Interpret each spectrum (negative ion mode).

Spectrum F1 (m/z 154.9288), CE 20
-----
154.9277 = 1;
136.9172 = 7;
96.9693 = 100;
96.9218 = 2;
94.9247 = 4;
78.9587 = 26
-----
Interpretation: Likely inorganic or metal-containing ion. Retention time: 84 s.

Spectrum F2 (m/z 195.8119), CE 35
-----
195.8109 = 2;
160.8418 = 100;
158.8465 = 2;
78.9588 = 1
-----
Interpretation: Likely inorganic or metal-containing ion. Retention time: 84 s.

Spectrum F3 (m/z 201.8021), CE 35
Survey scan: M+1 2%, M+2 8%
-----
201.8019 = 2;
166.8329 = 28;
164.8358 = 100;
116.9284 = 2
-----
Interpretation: Likely inorganic or metal-containing ion. This scan alone may not settle the call. Retention time: 84 s.

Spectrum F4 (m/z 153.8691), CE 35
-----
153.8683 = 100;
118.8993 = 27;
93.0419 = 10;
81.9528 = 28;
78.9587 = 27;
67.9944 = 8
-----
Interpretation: Likely inorganic or metal-containing ion. Retention time: 85 s.

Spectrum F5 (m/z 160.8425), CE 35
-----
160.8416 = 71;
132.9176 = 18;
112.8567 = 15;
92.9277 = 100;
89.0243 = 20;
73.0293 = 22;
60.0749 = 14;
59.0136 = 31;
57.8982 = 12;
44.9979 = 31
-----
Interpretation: Likely inorganic or metal-containing ion. This scan alone may not settle the call. Retention time: 85 s.

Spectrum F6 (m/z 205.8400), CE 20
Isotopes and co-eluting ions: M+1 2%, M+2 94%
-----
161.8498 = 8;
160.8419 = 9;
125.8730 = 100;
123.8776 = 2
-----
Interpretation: Likely inorganic or metal-containing ion. Retention time: 86 s.

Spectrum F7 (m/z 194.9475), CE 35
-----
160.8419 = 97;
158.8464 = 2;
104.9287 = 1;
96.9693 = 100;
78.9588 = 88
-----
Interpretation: Likely inorganic or metal-containing ion. Retention time: 86 s.

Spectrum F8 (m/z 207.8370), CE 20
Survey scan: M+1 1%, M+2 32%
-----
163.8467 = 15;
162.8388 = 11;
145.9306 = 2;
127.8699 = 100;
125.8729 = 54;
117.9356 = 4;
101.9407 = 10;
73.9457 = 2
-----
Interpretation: Likely inorganic or metal-containing ion. Retention time: 86 s.

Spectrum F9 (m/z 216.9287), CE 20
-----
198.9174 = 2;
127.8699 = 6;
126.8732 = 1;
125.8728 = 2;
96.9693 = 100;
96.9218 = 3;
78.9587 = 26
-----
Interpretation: Likely inorganic or metal-containing ion. Retention time: 87 s.

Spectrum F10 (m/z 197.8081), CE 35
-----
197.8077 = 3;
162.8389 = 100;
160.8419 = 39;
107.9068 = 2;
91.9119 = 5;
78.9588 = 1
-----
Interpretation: Likely inorganic or metal-containing ion. Retention time: 87 s.

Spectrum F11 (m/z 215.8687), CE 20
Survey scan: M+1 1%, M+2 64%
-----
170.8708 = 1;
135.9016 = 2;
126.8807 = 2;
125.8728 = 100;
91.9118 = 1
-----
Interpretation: Likely inorganic or metal-containing ion. Retention time: 87 s.

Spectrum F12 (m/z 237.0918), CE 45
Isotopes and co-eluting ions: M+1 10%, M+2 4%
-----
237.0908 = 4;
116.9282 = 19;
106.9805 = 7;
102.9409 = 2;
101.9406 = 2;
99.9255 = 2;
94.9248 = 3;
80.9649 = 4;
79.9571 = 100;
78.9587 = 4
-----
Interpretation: Tentative formulas, best first: C8H17N2O4S- (48% of fragment height). Retention time: 88 s.

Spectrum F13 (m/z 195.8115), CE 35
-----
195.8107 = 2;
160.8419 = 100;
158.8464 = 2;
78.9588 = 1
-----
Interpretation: Likely inorganic or metal-containing ion. Retention time: 88 s.

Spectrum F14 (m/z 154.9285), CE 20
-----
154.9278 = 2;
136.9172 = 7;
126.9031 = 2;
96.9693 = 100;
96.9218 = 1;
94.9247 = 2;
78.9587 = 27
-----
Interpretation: Likely inorganic or metal-containing ion. Retention time: 89 s.

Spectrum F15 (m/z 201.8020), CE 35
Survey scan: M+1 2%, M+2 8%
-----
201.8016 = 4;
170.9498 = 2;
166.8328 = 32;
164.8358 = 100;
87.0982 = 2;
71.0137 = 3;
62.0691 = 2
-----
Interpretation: Likely inorganic or metal-containing ion. Retention time: 89 s.

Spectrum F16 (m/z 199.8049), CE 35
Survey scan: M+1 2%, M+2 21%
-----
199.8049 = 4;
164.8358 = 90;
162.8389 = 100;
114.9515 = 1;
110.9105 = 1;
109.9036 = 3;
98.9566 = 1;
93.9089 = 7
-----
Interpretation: Likely inorganic or metal-containing ion. Retention time: 89 s.

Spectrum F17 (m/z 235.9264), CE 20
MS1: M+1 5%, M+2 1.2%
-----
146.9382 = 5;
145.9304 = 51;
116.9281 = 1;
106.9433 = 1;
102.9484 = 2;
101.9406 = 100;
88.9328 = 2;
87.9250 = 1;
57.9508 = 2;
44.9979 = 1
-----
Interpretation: Likely inorganic or metal-containing ion. Retention time: 90 s.

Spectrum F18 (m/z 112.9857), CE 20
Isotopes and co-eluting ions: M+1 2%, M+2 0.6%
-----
112.9852 = 3 C2F3O2- (precursor);
68.9955 = 100 CF3- loss of CO2;
44.9979 = 53
-----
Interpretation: Likely Trifluoroacetic acid, O=C(O)C(F)(F)F (C2HF3O2, [M-H]-). Likely class: Carboxylic acids and derivatives. Retention time: 91 s.
Candidates for C2HF3O2 [M-H]-, with the chance of each: 0.81 Trifluoroacetic acid, O=C(O)C(F)(F)F; 0.19 other

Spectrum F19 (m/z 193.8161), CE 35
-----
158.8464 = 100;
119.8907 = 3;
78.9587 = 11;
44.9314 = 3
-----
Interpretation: Likely inorganic or metal-containing ion. Retention time: 91 s.

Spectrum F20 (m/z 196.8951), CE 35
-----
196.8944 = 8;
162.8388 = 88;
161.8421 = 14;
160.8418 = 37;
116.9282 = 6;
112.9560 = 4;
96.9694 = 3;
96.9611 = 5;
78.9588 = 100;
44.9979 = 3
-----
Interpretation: Likely inorganic or metal-containing ion. Retention time: 91 s.

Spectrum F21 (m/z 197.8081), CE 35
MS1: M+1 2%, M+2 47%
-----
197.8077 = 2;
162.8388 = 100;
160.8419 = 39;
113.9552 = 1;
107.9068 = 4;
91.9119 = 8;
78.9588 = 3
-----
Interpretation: Likely inorganic or metal-containing ion. Retention time: 92 s.

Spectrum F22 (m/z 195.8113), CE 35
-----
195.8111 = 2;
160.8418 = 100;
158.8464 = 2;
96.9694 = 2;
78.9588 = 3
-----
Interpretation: Likely inorganic or metal-containing ion. Retention time: 93 s.

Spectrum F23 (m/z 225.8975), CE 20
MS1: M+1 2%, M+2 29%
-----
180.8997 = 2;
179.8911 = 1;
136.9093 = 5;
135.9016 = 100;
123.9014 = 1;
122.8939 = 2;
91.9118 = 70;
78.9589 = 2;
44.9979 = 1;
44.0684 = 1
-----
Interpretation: Likely inorganic or metal-containing ion. Retention time: 93 s.

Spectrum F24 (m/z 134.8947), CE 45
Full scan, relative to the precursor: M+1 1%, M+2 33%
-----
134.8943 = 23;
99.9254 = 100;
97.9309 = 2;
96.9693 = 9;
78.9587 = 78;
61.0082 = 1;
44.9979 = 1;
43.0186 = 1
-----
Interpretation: Likely inorganic or metal-containing ion. Retention time: 93 s.

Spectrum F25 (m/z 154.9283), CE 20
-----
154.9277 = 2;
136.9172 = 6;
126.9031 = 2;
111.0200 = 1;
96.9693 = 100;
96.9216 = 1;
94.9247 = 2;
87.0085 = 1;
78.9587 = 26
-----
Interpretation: Likely inorganic or metal-containing ion. Retention time: 94 s.

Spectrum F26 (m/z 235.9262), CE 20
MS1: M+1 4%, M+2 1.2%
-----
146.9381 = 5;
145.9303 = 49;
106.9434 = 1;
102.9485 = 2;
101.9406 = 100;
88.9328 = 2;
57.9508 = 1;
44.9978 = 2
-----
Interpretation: Likely inorganic or metal-containing ion. Retention time: 95 s.

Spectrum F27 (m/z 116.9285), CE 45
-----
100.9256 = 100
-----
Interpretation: Likely inorganic or metal-containing ion. This scan alone may not settle the call. Retention time: 95 s.

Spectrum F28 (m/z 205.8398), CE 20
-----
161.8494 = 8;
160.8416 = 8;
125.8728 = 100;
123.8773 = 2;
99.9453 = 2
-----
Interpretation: Likely inorganic or metal-containing ion. Retention time: 95 s.

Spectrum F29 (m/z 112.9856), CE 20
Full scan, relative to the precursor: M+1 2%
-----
112.9853 = 2 C2F3O2- (precursor);
68.9954 = 100 CF3- loss of CO2;
44.9978 = 59
-----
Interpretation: Likely Trifluoroacetic acid, O=C(O)C(F)(F)F (C2HF3O2, [M-H]-). Likely class: Carboxylic acids and derivatives. Retention time: 96 s.
Candidates for C2HF3O2 [M-H]-, with the chance of each: 0.81 Trifluoroacetic acid, O=C(O)C(F)(F)F; 0.19 other

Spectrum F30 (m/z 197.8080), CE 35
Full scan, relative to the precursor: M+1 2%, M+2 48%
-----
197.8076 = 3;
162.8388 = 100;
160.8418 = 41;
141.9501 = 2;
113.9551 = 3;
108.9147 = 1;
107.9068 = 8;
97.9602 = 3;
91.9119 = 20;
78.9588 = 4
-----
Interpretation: Likely inorganic or metal-containing ion. Retention time: 96 s.

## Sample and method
Organism or sample type: Homo sapiens
Instrument: Thermo Orbitrap Fusion Lumos Tribrid
Study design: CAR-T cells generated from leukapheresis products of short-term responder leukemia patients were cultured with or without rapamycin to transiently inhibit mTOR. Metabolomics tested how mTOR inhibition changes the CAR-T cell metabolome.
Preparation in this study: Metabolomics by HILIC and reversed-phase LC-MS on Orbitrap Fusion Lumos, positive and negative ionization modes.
Treatment: rapamycin (mTOR inhibitor)
Material: CAR-T cells
Method: reversed-phase negative mode
Health: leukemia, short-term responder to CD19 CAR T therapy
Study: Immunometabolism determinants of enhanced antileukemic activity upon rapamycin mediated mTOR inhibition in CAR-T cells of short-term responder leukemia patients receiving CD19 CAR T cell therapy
